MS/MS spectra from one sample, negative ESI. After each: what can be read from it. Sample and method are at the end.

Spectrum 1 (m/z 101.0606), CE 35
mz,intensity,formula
59.014,100,C2H3O2- loss of C3H6
60.368,14,
61.869,14,
76.008,11,
88.139,14,
101.061,21,C5H9O2- precursor
Likely formula C5H10O2 ([M-H]-, ion C5H9O2-). This scan alone may not settle the call. Confidence 0.72. Retention 293 s.
Candidates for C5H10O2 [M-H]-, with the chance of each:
- Propyl acetate, CCCOC(C)=O (0.14)
- Isopropyl acetate, CC(=O)OC(C)C (0.07)
- Methyl butyrate, CCCC(=O)OC (0.04)
- Tetrahydrofurfuryl alcohol, OCC1CCCO1 (0.04)
- something else (0.71)

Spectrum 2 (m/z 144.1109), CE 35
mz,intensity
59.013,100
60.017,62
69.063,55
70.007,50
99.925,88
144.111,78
The ion is C8H15O2-. The selected precursor is its M+1 isotope peak. Retention 294 s.

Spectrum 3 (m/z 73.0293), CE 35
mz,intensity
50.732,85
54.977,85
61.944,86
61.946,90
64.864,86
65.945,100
The ion is C3H5O2-. Possibly formed in the source. Much of the strong signal is not assigned to this ion. Retention 295 s.

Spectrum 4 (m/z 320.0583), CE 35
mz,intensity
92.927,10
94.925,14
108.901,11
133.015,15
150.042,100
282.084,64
[M+Cl]- of C10H13N5O5; a weak lead is Guanosine, Nc1nc2c(ncn2C2OC(CO)C(O)C2O)c(=O)[nH]1 or something close to it. The selected precursor is its M+2 isotope peak. Confidence 0.56. Retention 295 s.

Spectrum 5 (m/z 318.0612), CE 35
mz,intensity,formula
75.926,3,
92.927,14,
94.925,23,
96.922,3,
133.015,27,
150.042,100,C5H4N5O- from *n1cnc2c(=O)[nH]c(N)nc21
186.089,3,
240.082,3,
241.962,3,
282.084,44,C10H12N5O5- loss of HCl
307.195,4,
[M+Cl]- of C10H13N5O5, probably Guanosine, Nc1nc2c(ncn2C2OC(CO)C(O)C2O)c(=O)[nH]1. Class: Purine nucleosides. Confidence 0.85. Retention 296 s.
Candidates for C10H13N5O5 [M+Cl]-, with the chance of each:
- Guanosine, Nc1nc2c(ncn2C2OC(CO)C(O)C2O)c(=O)[nH]1 (0.85)
- something else (0.15)

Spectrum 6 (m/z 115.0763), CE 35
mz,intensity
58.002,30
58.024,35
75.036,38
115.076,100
The ion is C6H11O2-. This scan alone may not settle the call. Much of the strong signal is not assigned to this ion. Retention 297 s.

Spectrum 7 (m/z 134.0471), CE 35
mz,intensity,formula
65.014,21,C3HN2- loss of C2H3N3
107.036,45,C4H3N4- loss of HCN
134.047,100,C5H4N5- precursor
Likely formula C5H5N5 ([M-H]-, ion C5H4N5-). Confidence 0.99. Retention 298 s.
Candidates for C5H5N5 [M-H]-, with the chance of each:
- Adenine, Nc1nc[nH]c2ncnc1-2 (0.17)
- 1H-Pyrazolo[3,4-d]pyrimidin-4-amine, Nc1ncnc2[nH]ncc12 (0.04)
- 3H-imidazo[4,5-b]pyrazin-5-amine, Nc1cnc2nc[nH]c2n1 (0.03)
- something else (0.76)

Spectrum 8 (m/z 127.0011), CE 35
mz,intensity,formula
52.839,6,
59.014,100,C2H3O2- loss of CHNaO2
76.788,6,
117.590,6,
120.086,5,
Best ion formula, uncertain: C3H4NaO4-. This ion alone may not settle the call. Confidence 0.80. Retention 298 s.

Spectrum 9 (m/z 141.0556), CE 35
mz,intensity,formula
59.014,100,C2H3O2- loss of C5H6O
Likely formula C7H10O3 ([M-H]-, ion C7H9O3-). This scan alone may not settle the call. Confidence 0.73. The spectrum may be mixed. Retention 298 s.

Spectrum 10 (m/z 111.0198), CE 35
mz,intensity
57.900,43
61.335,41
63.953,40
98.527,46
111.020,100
Best ion formula, uncertain: C4H3N2O2-. This scan alone may not settle the call. Much of the strong signal is not assigned to this ion. The spectrum may be mixed. Retention 299 s.

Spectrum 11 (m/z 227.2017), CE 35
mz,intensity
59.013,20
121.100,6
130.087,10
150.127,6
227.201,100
Likely formula C14H28O2 ([M-H]-, ion C14H27O2-). Retention 300 s.

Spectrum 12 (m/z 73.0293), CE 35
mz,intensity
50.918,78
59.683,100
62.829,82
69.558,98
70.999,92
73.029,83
The ion is C3H5O2-. Possibly formed in the source. Much of the strong signal is not assigned to this ion. Retention 300 s.

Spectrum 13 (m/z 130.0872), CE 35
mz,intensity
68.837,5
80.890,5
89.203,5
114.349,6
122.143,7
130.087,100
Best ion formula, uncertain: C6H12NO2-. This scan alone may not settle the call. Retention 301 s.

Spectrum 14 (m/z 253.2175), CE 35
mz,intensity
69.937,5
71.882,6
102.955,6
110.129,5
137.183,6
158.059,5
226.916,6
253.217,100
Best ion formula, uncertain: C16H29O2-. Retention 302 s.

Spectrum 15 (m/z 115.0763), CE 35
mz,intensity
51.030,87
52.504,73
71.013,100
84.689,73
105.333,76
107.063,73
Best ion formula, uncertain: C6H11O2-. This scan alone may not settle the call. Much of the strong signal is not assigned to this ion. Retention 302 s.

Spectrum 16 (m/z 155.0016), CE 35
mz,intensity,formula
59.014,100,C2H3O2- loss of CH4O3S
76.970,2,
Best ion formula, uncertain: C3H7O5S-. This spectrum alone may not be enough to confirm it. Confidence 0.76. Retention 302 s.
Candidates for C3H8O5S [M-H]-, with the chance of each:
- LLQ, O=S(=O)(O)CC(O)CO (0.45)
- 2,2-dihydroxypropane-1-sulfonic acid, CC(O)(O)CS(=O)(=O)O (0.03)
- something else (0.52)

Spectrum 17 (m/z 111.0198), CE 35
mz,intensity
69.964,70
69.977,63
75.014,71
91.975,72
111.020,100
Reads as inorganic or metal-containing ion. Confidence 0.65. The spectrum may be mixed. Retention 304 s.

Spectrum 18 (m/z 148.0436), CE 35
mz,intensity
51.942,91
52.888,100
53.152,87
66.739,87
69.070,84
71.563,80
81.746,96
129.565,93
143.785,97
Best ion formula, uncertain: C5H10NO2S-. This scan alone may not settle the call. Much of the strong signal is not assigned to this ion. Retention 306 s.

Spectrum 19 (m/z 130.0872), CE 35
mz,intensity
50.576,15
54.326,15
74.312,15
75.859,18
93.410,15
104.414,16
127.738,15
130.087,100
Best ion formula, uncertain: C6H12NO2-. This scan alone may not settle the call. Much of the strong signal is not assigned to this ion. Retention 307 s.

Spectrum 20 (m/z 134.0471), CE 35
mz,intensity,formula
60.624,11,
107.036,46,C4H3N4- loss of HCN
112.828,14,
134.047,100,C5H4N5- precursor
[M-H]- of C5H5N5, probably Adenine, Nc1nc[nH]c2ncnc1-2. This scan alone may not settle the call. Confidence 0.74. Retention 309 s.
Candidates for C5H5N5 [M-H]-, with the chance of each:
- Adenine, Nc1nc[nH]c2ncnc1-2 (0.74)
- 3H-imidazo[4,5-b]pyrazin-5-amine, Nc1cnc2nc[nH]c2n1 (0.03)
- 2-Aminopurine, Nc1ncc2[nH]cnc2n1 (0.03)
- something else (0.20)

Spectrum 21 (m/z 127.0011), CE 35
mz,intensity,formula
53.815,6,
59.014,100,C2H3O2- loss of CHNaO2
63.173,6,
71.329,5,
90.454,6,
92.041,6,
116.268,5,
Best ion formula, uncertain: C3H4NaO4-. This ion alone may not settle the call. Confidence 0.72. Retention 309 s.

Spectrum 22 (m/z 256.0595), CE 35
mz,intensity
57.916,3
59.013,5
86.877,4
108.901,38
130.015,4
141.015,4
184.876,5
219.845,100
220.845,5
Reads as inorganic or metal-containing ion. Confidence 0.80. The spectrum may be mixed. Retention 309 s.

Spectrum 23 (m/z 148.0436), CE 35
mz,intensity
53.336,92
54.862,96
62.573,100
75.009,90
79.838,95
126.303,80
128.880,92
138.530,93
Best ion formula, uncertain: C5H10NO2S-. This scan alone may not settle the call. Much of the strong signal is not assigned to this ion. Retention 311 s.

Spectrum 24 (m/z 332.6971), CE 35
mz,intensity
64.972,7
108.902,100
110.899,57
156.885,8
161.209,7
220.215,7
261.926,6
Reads as inorganic or metal-containing ion. Confidence 0.65. Retention 311 s.

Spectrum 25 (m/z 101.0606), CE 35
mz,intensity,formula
55.209,13,
56.482,15,
57.449,14,
57.848,15,
59.013,100,C2H3O2- loss of C3H6
60.440,15,
62.634,15,
69.597,13,
101.060,23,C5H9O2- precursor
The ion is C5H9O2-. This scan alone may not settle the call. Confidence 0.98. Retention 311 s.

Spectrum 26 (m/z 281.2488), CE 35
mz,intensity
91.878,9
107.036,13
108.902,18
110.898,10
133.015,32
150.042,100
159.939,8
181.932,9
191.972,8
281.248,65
Best ion formula, uncertain: C18H33O2-. Much of the strong signal is not assigned to this ion. Retention 311 s.

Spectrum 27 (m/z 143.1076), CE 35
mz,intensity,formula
59.014,100,C2H3O2- loss of C6H12
143.107,24,C8H15O2- precursor
Likely formula C8H16O2 ([M-H]-, ion C8H15O2-). This scan alone may not settle the call. Confidence 0.77. Retention 312 s.
Candidates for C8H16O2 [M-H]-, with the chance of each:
- Hexyl acetate, CCCCCCOC(C)=O (0.22)
- something else (0.78)

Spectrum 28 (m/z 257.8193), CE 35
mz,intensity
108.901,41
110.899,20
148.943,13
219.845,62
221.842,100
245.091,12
Reads as inorganic or metal-containing ion. Confidence 0.80. Retention 313 s.

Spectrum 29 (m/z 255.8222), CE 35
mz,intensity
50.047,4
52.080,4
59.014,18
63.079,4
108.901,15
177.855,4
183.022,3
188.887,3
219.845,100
Reads as inorganic or metal-containing ion. This scan alone may not settle the call. Confidence 0.78. The spectrum may be mixed. Retention 313 s.

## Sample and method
Sample origin: Vibrio cholerae
Mass spectrometer: Thermo Fusion Orbitrap
Study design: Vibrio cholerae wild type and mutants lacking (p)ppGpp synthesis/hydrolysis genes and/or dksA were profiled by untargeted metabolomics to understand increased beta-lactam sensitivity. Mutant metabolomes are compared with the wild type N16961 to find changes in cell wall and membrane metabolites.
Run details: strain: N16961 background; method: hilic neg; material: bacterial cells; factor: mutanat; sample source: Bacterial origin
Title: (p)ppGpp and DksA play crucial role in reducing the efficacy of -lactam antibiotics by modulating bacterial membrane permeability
